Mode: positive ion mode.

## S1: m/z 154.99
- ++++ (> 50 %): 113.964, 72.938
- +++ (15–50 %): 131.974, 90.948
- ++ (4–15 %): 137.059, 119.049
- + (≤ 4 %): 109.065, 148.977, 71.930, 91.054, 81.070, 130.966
Reads as inorganic or metal-containing ion. (p = 0.80). RT = 3.5 min

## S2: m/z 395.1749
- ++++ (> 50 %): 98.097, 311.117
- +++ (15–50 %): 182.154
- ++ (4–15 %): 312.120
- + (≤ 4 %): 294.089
Low-mass fragments fit 98.097 C6H12N+. Formula: undetermined. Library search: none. RT = 3.5 min

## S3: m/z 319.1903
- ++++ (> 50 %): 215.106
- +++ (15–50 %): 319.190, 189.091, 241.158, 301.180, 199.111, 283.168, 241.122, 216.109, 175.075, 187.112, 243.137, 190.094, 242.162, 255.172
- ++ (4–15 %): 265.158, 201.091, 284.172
Formula: undetermined. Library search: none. RT = 3.5 min

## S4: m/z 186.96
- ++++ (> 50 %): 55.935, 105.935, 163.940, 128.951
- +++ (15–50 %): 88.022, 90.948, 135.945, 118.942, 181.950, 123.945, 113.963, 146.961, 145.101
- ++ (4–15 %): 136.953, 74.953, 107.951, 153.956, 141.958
Reads as inorganic or metal-containing ion. (p = 0.80). RT = 3.5 min

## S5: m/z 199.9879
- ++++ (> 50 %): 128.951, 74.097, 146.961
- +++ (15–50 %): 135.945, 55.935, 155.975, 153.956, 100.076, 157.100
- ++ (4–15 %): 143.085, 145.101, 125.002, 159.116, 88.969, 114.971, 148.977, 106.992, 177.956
Probably not a sample metabolite as such: iron adduct ion, FeC5H8N2O3+. (p = 0.96). RT = 3.6 min

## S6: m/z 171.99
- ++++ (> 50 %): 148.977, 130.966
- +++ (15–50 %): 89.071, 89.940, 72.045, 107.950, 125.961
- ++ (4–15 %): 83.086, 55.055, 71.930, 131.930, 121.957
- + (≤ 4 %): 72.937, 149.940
Reads as inorganic or metal-containing ion. (p = 0.80). RT = 3.6 min

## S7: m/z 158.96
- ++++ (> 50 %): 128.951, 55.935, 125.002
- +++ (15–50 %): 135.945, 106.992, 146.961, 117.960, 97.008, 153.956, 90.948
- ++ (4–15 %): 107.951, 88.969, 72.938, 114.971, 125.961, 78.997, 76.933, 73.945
Reads as inorganic or metal-containing ion. (p = 0.80). RT = 3.6 min

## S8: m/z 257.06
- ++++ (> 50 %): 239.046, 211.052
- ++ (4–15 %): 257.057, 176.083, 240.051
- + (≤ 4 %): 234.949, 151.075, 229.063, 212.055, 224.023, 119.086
Reads as metal adduct ion. (p = 0.58). RT = 3.6 min

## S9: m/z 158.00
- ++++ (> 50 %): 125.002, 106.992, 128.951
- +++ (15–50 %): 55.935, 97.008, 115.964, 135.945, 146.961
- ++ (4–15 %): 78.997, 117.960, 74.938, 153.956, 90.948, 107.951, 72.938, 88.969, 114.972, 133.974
Reads as inorganic or metal-containing ion. (p = 0.80). RT = 3.6 min

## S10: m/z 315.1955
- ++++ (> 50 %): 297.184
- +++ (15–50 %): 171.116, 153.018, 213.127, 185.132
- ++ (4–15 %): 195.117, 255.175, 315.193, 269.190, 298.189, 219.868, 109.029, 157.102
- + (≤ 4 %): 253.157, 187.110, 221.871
Low-mass fragments fit 171.116 C13H15+. Formula: undetermined. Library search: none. RT = 3.6 min

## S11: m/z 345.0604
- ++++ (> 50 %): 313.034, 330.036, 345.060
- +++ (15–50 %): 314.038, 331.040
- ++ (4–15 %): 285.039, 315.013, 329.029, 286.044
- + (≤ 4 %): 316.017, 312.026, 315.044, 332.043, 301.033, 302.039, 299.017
Formula: undetermined. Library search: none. RT = 3.6 min

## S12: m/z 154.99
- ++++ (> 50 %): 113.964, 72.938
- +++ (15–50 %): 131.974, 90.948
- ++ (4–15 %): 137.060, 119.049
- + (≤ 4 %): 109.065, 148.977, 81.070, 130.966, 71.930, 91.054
Reads as inorganic or metal-containing ion. (p = 0.80). RT = 3.6 min

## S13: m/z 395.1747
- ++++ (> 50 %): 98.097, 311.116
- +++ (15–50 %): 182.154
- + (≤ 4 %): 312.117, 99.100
Low-mass fragments fit 98.097 C6H12N+. Formula: undetermined. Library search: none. RT = 3.6 min

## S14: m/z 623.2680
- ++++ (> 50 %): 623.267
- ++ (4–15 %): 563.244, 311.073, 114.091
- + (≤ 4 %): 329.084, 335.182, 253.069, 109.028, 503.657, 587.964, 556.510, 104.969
Low-mass fragments fit 114.091 C6H12NO+, 109.028 C6H5O2+. Formula: undetermined. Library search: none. RT = 3.6 min

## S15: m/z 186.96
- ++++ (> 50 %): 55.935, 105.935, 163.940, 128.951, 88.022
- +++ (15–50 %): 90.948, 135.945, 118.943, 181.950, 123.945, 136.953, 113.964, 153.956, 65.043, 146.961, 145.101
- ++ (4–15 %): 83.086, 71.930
Reads as inorganic or metal-containing ion. (p = 0.80). RT = 3.6 min

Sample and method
Sample origin: Euphorbiaceae
Acquired on: Q-Exactive Plus
Preparation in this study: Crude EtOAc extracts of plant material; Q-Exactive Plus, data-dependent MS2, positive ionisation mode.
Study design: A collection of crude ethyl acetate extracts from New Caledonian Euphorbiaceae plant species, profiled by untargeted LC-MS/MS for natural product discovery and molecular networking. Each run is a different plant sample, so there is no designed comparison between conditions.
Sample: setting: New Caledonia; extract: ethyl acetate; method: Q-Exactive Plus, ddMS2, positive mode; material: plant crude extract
Title: New Caledonian Euphorbiaceae part1
MassIVE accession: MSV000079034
